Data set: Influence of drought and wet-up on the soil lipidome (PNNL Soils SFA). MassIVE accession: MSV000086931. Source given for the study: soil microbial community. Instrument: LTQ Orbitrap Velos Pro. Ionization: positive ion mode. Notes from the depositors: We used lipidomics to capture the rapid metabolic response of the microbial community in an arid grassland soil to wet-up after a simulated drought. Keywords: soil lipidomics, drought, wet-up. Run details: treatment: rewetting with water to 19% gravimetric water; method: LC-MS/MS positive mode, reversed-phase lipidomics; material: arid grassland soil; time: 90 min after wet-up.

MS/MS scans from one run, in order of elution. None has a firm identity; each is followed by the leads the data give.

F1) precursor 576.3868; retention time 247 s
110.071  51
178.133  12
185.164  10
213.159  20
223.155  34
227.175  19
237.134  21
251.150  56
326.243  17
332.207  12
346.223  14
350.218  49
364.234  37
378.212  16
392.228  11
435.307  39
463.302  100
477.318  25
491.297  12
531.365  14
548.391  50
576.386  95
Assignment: Likely formula C29H49N7O5 ([M+H]+, ion C29H50N7O5+). Estimated probability 0.88.
Peak formulas, by exact mass: m/z 576.386 precursor; m/z 548.391 C28H50N7O4+ loss of CO; m/z 531.365 C28H47N6O4+ loss of CH3NO; m/z 491.297 C24H39N6O5+ loss of C5H11N; m/z 463.302 C23H39N6O4+; m/z 392.228 C19H30N5O4+; m/z 378.212 C18H28N5O4+; m/z 350.218 C17H28N5O3+; m/z 346.223 C18H28N5O2+; m/z 332.207 C17H26N5O2+; m/z 326.243 C17H32N3O3+; m/z 251.150 C12H19N4O2+; m/z 237.134 C11H17N4O2+; m/z 227.175 C12H23N2O2+; m/z 223.155 C11H19N4O+; m/z 213.159 C11H21N2O2+; m/z 185.164 C10H21N2O+; m/z 178.133 C10H16N3+; m/z 110.071 C5H8N3+

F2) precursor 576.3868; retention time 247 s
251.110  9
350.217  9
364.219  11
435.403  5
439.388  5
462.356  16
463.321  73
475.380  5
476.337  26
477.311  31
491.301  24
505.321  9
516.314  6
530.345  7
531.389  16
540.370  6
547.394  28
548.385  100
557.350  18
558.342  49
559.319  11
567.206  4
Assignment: Tentative composition C29H50N7O5+. This scan alone may not settle the call.

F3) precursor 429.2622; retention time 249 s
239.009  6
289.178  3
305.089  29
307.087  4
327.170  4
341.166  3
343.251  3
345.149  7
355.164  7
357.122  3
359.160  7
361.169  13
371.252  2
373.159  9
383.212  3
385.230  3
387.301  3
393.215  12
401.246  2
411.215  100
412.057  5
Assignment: Ion formula C26H37O5+; adduct and structure open. This scan alone may not settle the call. Some main peaks are unassigned, so the spectrum may be mixed.

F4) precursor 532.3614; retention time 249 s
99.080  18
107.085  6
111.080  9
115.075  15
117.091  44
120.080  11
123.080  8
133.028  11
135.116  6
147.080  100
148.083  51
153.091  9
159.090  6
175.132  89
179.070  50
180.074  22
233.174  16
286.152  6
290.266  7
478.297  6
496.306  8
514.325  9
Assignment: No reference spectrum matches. Formula: undetermined. By mass alone: 153.091 C9H13O2+, 120.080 C8H10N+, 117.091 C6H13O2+, 115.075 C6H11O2+, 111.080 C7H11O+, 107.085 C8H11+, 99.080 C6H11O+.

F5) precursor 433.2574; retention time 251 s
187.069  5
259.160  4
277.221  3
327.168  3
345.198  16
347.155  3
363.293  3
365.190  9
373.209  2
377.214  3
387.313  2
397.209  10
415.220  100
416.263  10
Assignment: Ion formula C25H37O6+; adduct and structure open. This scan alone may not settle the call. Some main peaks are unassigned, so the spectrum may be mixed.

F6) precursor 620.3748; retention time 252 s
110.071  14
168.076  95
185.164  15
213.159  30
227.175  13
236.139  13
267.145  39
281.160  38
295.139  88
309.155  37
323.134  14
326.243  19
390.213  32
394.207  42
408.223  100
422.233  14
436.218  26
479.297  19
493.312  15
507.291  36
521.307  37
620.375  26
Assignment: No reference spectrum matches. Formula: undetermined. By mass alone: 110.071 C5H8N3+.

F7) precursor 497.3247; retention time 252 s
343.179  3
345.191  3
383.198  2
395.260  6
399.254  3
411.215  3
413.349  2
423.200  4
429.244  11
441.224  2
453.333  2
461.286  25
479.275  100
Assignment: Ion formula C31H45O5+; adduct and structure open. This scan alone may not settle the call. Some main peaks are unassigned, so the spectrum may be mixed.

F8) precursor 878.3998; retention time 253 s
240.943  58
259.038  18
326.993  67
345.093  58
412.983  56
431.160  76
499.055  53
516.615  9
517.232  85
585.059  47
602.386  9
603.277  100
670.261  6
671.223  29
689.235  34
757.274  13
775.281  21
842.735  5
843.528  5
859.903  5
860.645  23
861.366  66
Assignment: Tentative composition C40H64NO20+. This ion alone may not settle the call.

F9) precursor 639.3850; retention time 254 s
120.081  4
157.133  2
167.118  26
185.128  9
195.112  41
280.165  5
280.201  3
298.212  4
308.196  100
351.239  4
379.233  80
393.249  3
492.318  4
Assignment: Tentative composition C34H51N6O6+. Class: Carboxylic acids and derivatives. Estimated probability 0.82.
Peak formulas, by exact mass: m/z 379.233 C19H31N4O4+; m/z 351.239 C18H31N4O3+; m/z 308.196 C16H26N3O3+; m/z 298.212 C15H28N3O3+; m/z 280.165 C14H22N3O3+; m/z 195.112 C10H15N2O2+; m/z 185.128 C9H17N2O2+; m/z 167.118 C9H15N2O+

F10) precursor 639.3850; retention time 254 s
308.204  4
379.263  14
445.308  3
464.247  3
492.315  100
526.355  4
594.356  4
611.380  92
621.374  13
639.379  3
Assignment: Tentative composition C34H51N6O6+. This scan alone may not settle the call. Estimated probability 0.81.
Peak formulas, by exact mass: m/z 639.379 precursor; m/z 621.374 C34H49N6O5+ loss of H2O; m/z 492.315 C25H42N5O5+; m/z 379.263 C26H35O2+

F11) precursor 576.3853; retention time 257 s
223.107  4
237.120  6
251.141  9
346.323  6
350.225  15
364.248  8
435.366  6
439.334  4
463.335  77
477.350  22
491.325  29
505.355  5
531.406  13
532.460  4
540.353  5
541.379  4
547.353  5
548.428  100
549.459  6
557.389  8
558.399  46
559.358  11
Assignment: Tentative composition C29H50N7O5+. This scan alone may not settle the call.

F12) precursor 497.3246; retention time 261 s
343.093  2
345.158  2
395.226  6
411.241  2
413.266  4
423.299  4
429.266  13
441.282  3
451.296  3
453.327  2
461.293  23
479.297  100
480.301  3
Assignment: Ion formula C31H45O5+; adduct and structure open. This scan alone may not settle the call. Some main peaks are unassigned, so the spectrum may be mixed.

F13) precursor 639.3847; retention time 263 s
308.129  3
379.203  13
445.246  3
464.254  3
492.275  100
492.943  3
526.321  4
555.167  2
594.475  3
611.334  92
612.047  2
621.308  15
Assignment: Tentative composition C34H51N6O6+. This scan alone may not settle the call.

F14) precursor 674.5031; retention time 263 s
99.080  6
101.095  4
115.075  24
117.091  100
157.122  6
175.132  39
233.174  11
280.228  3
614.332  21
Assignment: [M+NH4]+ of C33H68O12, probably PPG (11), CC(O)COC(C)COC(C)COC(C)COC(C)COC(C)COC(C)COC(C)COC(C)COC(C)COC(C)CO. Class: Organooxygen compounds. Estimated probability 0.70.
Chance of each structure for C33H68O12 [M+NH4]+: PPG (11), CC(O)COC(C)COC(C)COC(C)COC(C)COC(C)COC(C)COC(C)COC(C)COC(C)COC(C)CO (0.70); none of these (0.30)
Peak formulas, by exact mass: m/z 233.174 C12H25O4+; m/z 175.132 C9H19O3+; m/z 157.122 C9H17O2+; m/z 117.091 C6H13O2+; m/z 115.075 C6H11O2+; m/z 99.080 C6H11O+

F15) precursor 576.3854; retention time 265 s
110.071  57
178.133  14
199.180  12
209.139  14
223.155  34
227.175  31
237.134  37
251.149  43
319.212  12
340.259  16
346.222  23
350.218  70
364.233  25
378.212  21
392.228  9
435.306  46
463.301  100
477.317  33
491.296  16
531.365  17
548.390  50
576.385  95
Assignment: Likely formula C29H49N7O5 ([M+H]+, ion C29H50N7O5+). Estimated probability 0.88.
Peak formulas, by exact mass: m/z 576.385 precursor; m/z 548.390 C28H50N7O4+ loss of CO; m/z 531.365 C28H47N6O4+ loss of CH3NO; m/z 491.296 C24H39N6O5+ loss of C5H11N; m/z 477.317 C24H41N6O4+ loss of C5H9NO; m/z 463.301 C23H39N6O4+; m/z 435.306 C22H39N6O3+; m/z 392.228 C19H30N5O4+; m/z 378.212 C18H28N5O4+; m/z 364.233 C18H30N5O3+; m/z 350.218 C17H28N5O3+; m/z 346.222 C18H28N5O2+; m/z 340.259 C18H34N3O3+; m/z 319.212 C17H27N4O2+; m/z 251.149 C12H19N4O2+; m/z 237.134 C11H17N4O2+; m/z 227.175 C12H23N2O2+; m/z 223.155 C11H19N4O+; m/z 209.139 C10H17N4O+; m/z 199.180 C11H23N2O+; m/z 178.133 C10H16N3+; m/z 110.071 C5H8N3+

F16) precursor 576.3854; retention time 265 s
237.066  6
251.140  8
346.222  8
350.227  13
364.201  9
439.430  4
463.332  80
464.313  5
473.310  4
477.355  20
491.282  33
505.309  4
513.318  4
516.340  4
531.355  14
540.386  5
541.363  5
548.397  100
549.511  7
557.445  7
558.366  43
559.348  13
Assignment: Tentative composition C29H50N7O5+. This scan alone may not settle the call.

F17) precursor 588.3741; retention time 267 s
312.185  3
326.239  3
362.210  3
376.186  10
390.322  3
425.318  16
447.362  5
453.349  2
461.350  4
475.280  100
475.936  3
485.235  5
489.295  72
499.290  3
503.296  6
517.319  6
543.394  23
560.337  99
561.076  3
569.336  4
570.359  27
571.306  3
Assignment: Tentative composition C31H50N5O6+. This scan alone may not settle the call. Estimated probability 0.79.
Peak formulas, by exact mass: m/z 489.295 C27H41N2O6+ loss of C4H9N3; m/z 475.280 C26H39N2O6+; m/z 376.186 C19H26N3O5+

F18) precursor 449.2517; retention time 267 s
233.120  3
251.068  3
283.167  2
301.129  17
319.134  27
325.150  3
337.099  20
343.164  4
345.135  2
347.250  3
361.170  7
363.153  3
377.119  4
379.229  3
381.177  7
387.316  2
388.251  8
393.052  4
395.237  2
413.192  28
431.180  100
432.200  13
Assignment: Ion formula C25H37O7+; adduct and structure open. This scan alone may not settle the call. Some main peaks are unassigned, so the spectrum may be mixed.

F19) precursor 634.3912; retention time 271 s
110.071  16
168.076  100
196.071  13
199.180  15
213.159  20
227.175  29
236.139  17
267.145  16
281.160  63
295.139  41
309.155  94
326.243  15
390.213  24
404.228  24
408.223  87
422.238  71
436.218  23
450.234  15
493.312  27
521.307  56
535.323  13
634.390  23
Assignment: Likely formula C31H51N7O7 ([M+H]+, ion C31H52N7O7+). Estimated probability 0.71.
Peak formulas, by exact mass: m/z 634.390 precursor; m/z 535.323 C26H43N6O6+ loss of C5H9NO; m/z 521.307 C25H41N6O6+; m/z 450.234 C21H32N5O6+; m/z 436.218 C20H30N5O6+; m/z 422.238 C20H32N5O5+; m/z 408.223 C19H30N5O5+; m/z 404.228 C20H30N5O4+; m/z 390.213 C19H28N5O4+; m/z 326.243 C17H32N3O3+; m/z 309.155 C14H21N4O4+; m/z 295.139 C13H19N4O4+; m/z 281.160 C13H21N4O3+; m/z 267.145 C12H19N4O3+; m/z 236.139 C12H18N3O2+; m/z 227.175 C12H23N2O2+; m/z 213.159 C11H21N2O2+; m/z 199.180 C11H23N2O+; m/z 196.071 C8H10N3O3+; m/z 168.076 C7H10N3O2+; m/z 110.071 C5H8N3+

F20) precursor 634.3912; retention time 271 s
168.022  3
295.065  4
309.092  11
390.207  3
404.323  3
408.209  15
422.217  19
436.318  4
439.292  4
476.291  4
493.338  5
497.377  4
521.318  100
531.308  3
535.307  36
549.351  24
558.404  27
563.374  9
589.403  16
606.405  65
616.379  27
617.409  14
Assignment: Tentative composition C31H52N7O7+. This scan alone may not settle the call. Estimated probability 0.69.
Peak formulas, by exact mass: m/z 616.379 C31H50N7O6+ loss of H2O; m/z 535.307 C25H41N7O6+•; m/z 521.318 C26H43N5O6+•; m/z 497.377 C25H49N6O4+; m/z 422.217 C22H32NO7+; m/z 408.209 C18H28N6O5+•; m/z 309.092 C11H13N6O5+

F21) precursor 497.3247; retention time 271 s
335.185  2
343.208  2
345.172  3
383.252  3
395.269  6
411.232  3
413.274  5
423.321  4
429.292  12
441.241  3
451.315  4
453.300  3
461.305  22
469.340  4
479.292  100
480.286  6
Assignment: Ion formula C31H45O5+; adduct and structure open. This scan alone may not settle the call. Some main peaks are unassigned, so the spectrum may be mixed.

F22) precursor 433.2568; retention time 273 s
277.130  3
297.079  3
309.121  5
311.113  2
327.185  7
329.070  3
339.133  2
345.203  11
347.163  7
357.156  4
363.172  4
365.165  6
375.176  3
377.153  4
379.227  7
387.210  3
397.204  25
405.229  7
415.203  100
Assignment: Ion formula C25H37O6+; adduct and structure open. This scan alone may not settle the call. Some main peaks are unassigned, so the spectrum may be mixed.
